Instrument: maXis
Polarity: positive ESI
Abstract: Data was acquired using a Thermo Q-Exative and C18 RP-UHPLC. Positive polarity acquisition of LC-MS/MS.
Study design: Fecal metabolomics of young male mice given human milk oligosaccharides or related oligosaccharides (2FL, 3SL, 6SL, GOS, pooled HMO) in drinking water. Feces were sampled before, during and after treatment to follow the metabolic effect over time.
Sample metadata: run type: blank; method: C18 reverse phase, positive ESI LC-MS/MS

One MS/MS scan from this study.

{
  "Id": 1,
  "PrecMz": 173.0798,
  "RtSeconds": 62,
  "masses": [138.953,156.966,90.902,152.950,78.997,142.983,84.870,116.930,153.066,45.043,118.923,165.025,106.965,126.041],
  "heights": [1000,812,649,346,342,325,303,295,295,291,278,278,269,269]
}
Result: No confident formula. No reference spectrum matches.
